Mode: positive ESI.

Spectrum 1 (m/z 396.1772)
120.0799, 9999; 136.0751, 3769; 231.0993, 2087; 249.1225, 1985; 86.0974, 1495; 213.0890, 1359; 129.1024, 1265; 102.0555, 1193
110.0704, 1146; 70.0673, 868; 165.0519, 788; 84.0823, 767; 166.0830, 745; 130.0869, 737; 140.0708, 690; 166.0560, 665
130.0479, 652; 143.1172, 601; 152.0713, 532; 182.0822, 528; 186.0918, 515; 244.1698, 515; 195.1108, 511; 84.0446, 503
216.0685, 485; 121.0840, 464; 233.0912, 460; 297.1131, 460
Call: Tentative composition C18H26N3O7+. (p = 0.70). Eluted at 201 s.
Peaks:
- m/z 84.0446 C4H6NO+
- m/z 102.0555 C4H8NO2+
- m/z 110.0704 C5H8N3+
- m/z 120.0799 C8H10N+
- m/z 129.1024 C6H13N2O+
- m/z 130.0869 C6H12NO2+
- m/z 136.0751 C8H10NO+
- m/z 140.0708 C7H10NO2+
- m/z 143.1172 C7H15N2O+
- m/z 186.0918 C12H12NO+
- m/z 195.1108 C10H15N2O2+
- m/z 233.0912 C12H13N2O3+ loss of C6H13NO4
- m/z 244.1698 C16H22NO+ loss of C2H4N2O6
- m/z 249.1225 C13H17N2O3+ loss of C5H9NO4

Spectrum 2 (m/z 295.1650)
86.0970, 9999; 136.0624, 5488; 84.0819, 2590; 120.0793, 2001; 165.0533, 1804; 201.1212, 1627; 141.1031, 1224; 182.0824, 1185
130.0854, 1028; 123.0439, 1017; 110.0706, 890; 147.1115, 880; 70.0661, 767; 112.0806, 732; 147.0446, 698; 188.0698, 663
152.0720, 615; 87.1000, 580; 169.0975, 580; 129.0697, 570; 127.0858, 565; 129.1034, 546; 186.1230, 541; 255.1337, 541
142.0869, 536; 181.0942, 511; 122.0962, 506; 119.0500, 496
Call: [M+H]+ of C15H22N2O4; a weak lead is Ile-Tyr, CCC(C)C(N)C(=O)NC(Cc1ccc(O)cc1)C(=O)O or something close to it. Likely class: Carboxylic acids and derivatives. (p = 0.65). Eluted at 196 s.
Structure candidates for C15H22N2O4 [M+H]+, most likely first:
- H-Leu-Tyr-OH, CC(C)CC(N)C(=O)NC(Cc1ccc(O)cc1)C(=O)O, p=0.13
- Ile-Tyr, CCC(C)C(N)C(=O)NC(Cc1ccc(O)cc1)C(=O)O, p=0.08
- 2-(6-aminohexanoylamino)-3-(4-hydroxyphenyl)propanoic acid, NCCCCCC(=O)NC(Cc1ccc(O)cc1)C(=O)O, p=0.04
- other, p=0.75
Peaks:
- m/z 86.0970 C5H12N+
- m/z 120.0793 C8H10N+ loss of C7H13NO4
- m/z 122.0962 C8H12N+ loss of C7H11NO4
- m/z 123.0439 C7H7O2+ loss of C8H16N2O2
- m/z 127.0858 C6H11N2O+ loss of C9H12O3
- m/z 129.0697 C10H9+ loss of C5H14N2O4
- m/z 130.0854 C6H12NO2+ loss of C9H11NO2
- m/z 136.0624 C7H8N2O+•
- m/z 142.0869 C7H12NO2+ loss of C8H11NO2
- m/z 147.0446 C9H7O2+ loss of C6H16N2O2
- m/z 147.1115 C6H15N2O2+ loss of C9H8O2
- m/z 165.0533 C9H9O3+ loss of C6H14N2O
- m/z 169.0975 C8H13N2O2+ loss of C7H10O2
- m/z 182.0824 C12H10N2+•
- m/z 201.1212 C9H17N2O3+ loss of C6H6O
- m/z 255.1337 C12H19N2O4+ loss of C3H4

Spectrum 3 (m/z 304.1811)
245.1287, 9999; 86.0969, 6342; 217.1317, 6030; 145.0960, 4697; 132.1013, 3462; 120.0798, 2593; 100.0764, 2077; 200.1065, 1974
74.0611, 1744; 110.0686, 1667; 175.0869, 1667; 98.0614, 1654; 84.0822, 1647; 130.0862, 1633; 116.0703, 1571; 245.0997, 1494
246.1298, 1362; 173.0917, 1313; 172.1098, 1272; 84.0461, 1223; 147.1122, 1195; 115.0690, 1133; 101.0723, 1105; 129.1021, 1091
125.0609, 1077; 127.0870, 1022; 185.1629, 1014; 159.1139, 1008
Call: Small ions: 145.0960 C6H13N2O2+, 127.0870 C6H11N2O+, 120.0798 C8H10N+, 100.0764 C5H10NO+, 86.0969 C5H12N+. Often a marker: 120.0798 (phenylalanine immonium), 86.0969 (leucine or isoleucine immonium); isomers are possible. Eluted at 196 s.

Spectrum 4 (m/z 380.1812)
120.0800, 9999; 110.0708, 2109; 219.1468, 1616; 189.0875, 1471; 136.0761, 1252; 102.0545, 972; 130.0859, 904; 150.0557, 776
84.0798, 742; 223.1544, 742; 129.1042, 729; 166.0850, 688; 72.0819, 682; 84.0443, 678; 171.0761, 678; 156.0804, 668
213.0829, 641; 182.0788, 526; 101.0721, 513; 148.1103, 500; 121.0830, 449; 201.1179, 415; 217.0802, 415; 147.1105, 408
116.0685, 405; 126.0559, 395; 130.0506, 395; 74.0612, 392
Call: Likely formula C18H25N3O6 ([M+H]+, ion C18H26N3O6+). (p = 0.80). Eluted at 202 s.
Structure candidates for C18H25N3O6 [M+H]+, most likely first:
- Val-Phe-Asp, CC(C)C(N)C(=O)NC(Cc1ccccc1)C(=O)NC(CC(=O)O)C(=O)O, p=0.20
- other, p=0.80
Peaks:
- m/z 84.0443 C4H6NO+
- m/z 84.0798 C5H10N+
- m/z 102.0545 C4H8NO2+
- m/z 110.0708 C5H8N3+
- m/z 120.0800 C8H10N+
- m/z 130.0859 C6H12NO2+
- m/z 136.0761 C8H10NO+
- m/z 156.0804 C11H10N+
- m/z 166.0850 C9H12NO2+
- m/z 171.0761 C7H11N2O3+
- m/z 189.0875 C7H13N2O4+ loss of C11H13NO2
- m/z 217.0802 C8H13N2O5+ loss of C10H13NO
- m/z 219.1468 C13H19N2O+ loss of C5H7NO5

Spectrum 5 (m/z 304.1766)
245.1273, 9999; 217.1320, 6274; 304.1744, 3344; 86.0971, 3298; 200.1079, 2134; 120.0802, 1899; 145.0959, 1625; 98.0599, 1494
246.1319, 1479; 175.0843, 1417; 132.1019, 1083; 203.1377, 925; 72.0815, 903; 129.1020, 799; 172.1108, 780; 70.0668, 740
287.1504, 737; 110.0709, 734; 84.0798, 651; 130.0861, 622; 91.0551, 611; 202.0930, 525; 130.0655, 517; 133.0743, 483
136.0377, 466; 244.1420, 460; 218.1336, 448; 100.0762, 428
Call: [M+H]+ of C15H21N5O2; probably N=C(N)NCCCC1NC(=O)C(Cc2ccccc2)NC1=O or a near isomer. Likely class: Carboxylic acids and derivatives. (p = 0.73). Eluted at 194 s.
Structure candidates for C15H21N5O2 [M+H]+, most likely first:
- N=C(N)NCCCC1NC(=O)C(Cc2ccccc2)NC1=O, p=0.73
- other, p=0.27
Peaks:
- m/z 72.0815 C4H10N+
- m/z 84.0798 C5H10N+
- m/z 86.0971 C5H12N+
- m/z 98.0599 C5H8NO+
- m/z 100.0762 C5H10NO+
- m/z 110.0709 C5H8N3+ loss of C10H14N2O2
- m/z 120.0802 C8H10N+ loss of C7H12N4O2
- m/z 129.1020 C6H13N2O+ loss of C9H9N3O
- m/z 130.0655 C9H8N+ loss of C6H14N4O2
- m/z 130.0861 C6H12NO2+ loss of C9H10N4
- m/z 132.1019 C6H14NO2+ loss of C9H8N4
- m/z 145.0959 C6H13N2O2+ loss of C9H9N3
- m/z 172.1108 C12H14N+ loss of C3H8N4O2
- m/z 175.0843 C8H9N5+•
- m/z 217.1320 C13H17N2O+ loss of C2H5N3O
- m/z 244.1420 C14H18N3O+ loss of CH4N2O
- m/z 245.1273 C14H17N2O2+ loss of CH5N3
- m/z 287.1504 C15H19N4O2+ loss of NH3
- m/z 304.1744 C15H22N5O2+ (precursor)

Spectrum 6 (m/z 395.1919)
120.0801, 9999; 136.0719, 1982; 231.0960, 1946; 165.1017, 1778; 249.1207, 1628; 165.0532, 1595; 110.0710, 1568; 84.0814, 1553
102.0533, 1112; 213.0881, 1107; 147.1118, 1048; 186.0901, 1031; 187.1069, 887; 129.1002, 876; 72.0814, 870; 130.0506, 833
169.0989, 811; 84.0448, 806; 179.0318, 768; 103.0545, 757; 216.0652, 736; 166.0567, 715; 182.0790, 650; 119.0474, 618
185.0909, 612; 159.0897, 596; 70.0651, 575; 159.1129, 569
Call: Tentative formulas, best first: C18H27N4O6+ (score 0.09, explains 92%). Small ions: 147.1118 C6H15N2O2+, 120.0801 C8H10N+, 103.0545 C8H7+, 84.0814 C5H10N+, 84.0448 C4H6NO+, 72.0814 C4H10N+, 70.0651 C4H8N+. Often a marker: 120.0801 (phenylalanine immonium), 84.0814 (lysine or pipecolate immonium); isomers are possible. Eluted at 200 s.

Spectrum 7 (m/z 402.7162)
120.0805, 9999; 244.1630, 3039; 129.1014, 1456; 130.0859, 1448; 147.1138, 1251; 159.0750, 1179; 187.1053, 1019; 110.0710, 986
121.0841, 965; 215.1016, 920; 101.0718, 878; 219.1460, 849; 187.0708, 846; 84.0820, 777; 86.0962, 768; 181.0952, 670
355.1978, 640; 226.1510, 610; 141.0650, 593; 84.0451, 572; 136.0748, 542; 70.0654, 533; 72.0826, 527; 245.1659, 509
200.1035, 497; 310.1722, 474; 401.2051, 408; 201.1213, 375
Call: Small ions: 141.0650 C6H9N2O2+, 120.0805 C8H10N+, 86.0962 C5H12N+, 84.0451 C4H6NO+, 70.0654 C4H8N+. Often a marker: 120.0805 (phenylalanine immonium); isomers are possible. Eluted at 201 s.

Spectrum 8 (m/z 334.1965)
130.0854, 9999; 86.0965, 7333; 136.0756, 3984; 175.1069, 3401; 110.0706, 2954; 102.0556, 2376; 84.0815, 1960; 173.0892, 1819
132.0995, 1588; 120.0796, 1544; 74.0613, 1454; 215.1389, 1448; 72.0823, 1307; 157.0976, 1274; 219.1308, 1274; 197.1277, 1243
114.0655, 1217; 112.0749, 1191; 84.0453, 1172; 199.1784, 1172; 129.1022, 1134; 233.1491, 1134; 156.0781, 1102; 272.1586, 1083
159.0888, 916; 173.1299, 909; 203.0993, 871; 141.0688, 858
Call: Tentative formulas, best first: C14H28N3O6+ (score 0.18, explains 76%). Small ions: 136.0756 C8H10NO+, 102.0556 C4H8NO2+, 86.0965 C5H12N+, 84.0815 C5H10N+. Often a marker: 136.0756 (tyrosine immonium), 86.0965 (leucine or isoleucine immonium), 84.0815 (lysine or pipecolate immonium); isomers are possible. Eluted at 198 s.

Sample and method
Organism or sample type: Mus musculus
Mass spectrometer: maXis
Study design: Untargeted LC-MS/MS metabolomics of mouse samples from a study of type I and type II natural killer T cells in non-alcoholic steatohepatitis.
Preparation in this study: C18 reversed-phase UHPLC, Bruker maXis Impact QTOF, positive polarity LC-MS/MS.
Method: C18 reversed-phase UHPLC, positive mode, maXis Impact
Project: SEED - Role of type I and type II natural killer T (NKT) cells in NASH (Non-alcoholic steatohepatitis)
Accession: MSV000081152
